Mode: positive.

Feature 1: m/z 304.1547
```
mass=84.0446;height=1 <C4H6NO+>
mass=84.0810;height=1 <C5H10N+>
mass=85.0286;height=1 <C4H5O2+>
mass=86.0603;height=1 <C4H8NO+>
mass=86.0965;height=1 <C5H12N+>
mass=98.0603;height=1 <C5H8NO+>
mass=99.0442;height=1 <C5H7O2+>
mass=101.0600;height=1 <C5H9O2+>
mass=103.0391;height=1 <C4H7O3+>
mass=116.0708;height=1 <C5H10NO2+>
mass=120.0811;height=1 <C8H10N+>
mass=124.0757;height=1 <C7H10NO+>
mass=146.0962;height=1 <C10H12N+>
mass=244.1345;height=1
mass=258.1503;height=1
mass=260.1378;height=1
mass=260.1711;height=1
mass=286.1157;height=1
mass=286.1456;height=2
mass=286.1860;height=1
mass=287.1402;height=1
mass=304.1560;height=100 <C17H22NO4+ precursor>
```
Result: Ion C17H22NO4+, likely [M+H]+ of C17H21NO4; structure open. RT = 0.7 min

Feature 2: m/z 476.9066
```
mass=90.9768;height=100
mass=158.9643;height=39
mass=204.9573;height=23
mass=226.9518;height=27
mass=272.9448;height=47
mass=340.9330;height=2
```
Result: Likely inorganic or metal-containing ion. RT = 0.6 min

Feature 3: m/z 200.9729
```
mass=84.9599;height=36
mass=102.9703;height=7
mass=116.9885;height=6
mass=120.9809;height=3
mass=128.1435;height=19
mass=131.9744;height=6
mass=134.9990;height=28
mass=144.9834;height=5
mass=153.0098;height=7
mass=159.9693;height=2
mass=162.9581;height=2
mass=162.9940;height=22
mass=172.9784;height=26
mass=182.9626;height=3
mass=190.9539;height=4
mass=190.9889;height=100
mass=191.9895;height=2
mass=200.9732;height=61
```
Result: Probably not a sample metabolite as such: calcium adduct ion, CaC8H3NO3+. RT = 0.6 min

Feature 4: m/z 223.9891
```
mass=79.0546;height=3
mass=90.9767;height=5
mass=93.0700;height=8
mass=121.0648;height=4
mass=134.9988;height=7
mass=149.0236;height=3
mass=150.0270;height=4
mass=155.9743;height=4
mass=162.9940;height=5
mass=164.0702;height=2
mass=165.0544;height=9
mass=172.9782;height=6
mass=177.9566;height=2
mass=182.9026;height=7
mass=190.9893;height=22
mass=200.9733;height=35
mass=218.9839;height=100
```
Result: Likely inorganic or metal-containing ion. RT = 0.6 min

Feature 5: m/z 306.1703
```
mass=96.0809;height=1 <C6H10N+>
mass=112.0759;height=1 <C6H10NO+>
mass=130.0865;height=1 <C6H12NO2+>
mass=140.1067;height=1 <C8H14NO+>
mass=148.1123;height=1 <C10H14N+>
mass=162.0912;height=1 <C10H12NO+>
mass=176.1073;height=1 <C11H14NO+>
mass=190.1227;height=1 <C12H16NO+>
mass=206.1171;height=1 <C12H16NO2+>
mass=242.1181;height=1 <C15H16NO2+ loss of C2H8O2>
mass=244.1321;height=1
mass=246.1538;height=1
mass=260.1299;height=1
mass=260.1652;height=1 <C16H22NO2+ loss of CH2O2>
mass=262.1481;height=1
mass=262.1800;height=1 <C16H24NO2+ loss of CO2>
mass=274.1468;height=1
mass=288.1275;height=2
mass=288.1621;height=2
mass=289.1197;height=1
mass=289.1553;height=1
mass=306.1712;height=100 <C17H24NO4+ precursor>
```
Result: Ion formula C17H24NO4+; adduct and structure open. RT = 0.7 min

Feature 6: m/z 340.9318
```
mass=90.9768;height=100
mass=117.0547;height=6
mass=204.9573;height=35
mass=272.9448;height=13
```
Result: Likely inorganic or metal-containing ion. RT = 0.6 min

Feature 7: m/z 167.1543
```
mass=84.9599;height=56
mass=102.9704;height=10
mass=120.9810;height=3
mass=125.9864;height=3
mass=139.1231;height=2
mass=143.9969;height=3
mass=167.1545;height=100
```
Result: Ion formula probably C10H19N2+. This spectrum alone may not be enough to confirm it. RT = 0.5 min

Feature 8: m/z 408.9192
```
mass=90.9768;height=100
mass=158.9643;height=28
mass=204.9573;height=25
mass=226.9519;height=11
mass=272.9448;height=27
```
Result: Likely inorganic or metal-containing ion. RT = 0.6 min

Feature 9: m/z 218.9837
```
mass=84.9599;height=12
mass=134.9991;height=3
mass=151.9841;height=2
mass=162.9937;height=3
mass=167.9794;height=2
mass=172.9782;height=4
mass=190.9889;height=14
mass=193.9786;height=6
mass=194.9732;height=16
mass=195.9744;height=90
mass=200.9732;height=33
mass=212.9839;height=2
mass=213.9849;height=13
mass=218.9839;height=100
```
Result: Likely inorganic or metal-containing ion. RT = 0.6 min

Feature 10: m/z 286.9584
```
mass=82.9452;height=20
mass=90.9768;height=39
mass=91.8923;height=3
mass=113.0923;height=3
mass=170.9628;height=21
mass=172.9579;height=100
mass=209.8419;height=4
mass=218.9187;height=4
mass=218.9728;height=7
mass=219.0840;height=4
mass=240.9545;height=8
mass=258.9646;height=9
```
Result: Likely inorganic or metal-containing ion. RT = 0.6 min

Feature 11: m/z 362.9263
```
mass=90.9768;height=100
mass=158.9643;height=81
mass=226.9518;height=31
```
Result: Likely inorganic or metal-containing ion. RT = 0.6 min

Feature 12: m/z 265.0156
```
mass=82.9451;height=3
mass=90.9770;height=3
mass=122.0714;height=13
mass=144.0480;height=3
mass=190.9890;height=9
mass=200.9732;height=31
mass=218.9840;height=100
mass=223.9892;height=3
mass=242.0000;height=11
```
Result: Likely metal adduct ion. RT = 0.6 min

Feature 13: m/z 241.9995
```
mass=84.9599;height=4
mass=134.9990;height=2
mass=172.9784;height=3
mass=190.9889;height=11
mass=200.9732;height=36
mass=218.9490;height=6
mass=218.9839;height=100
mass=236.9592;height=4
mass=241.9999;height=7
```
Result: Likely inorganic or metal-containing ion. RT = 0.6 min

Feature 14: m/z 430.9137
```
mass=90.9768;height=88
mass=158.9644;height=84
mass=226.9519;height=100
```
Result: Likely inorganic or metal-containing ion. RT = 0.6 min

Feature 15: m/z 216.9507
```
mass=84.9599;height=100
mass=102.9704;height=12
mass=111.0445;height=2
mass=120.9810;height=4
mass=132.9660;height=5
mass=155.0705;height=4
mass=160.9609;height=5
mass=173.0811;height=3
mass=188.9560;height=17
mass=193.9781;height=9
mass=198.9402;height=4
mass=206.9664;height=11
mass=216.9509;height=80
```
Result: Likely inorganic or metal-containing ion. RT = 0.6 min

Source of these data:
Source given for the study: Ocean Environmental Samples
Mass spectrometer: Q Exactive
Study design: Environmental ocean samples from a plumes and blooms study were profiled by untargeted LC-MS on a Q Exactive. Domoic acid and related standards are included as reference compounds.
Sample metadata: method: Q Exactive LC-MS
Data set: 220420 PlumesBlooms EnvMetabOrbi
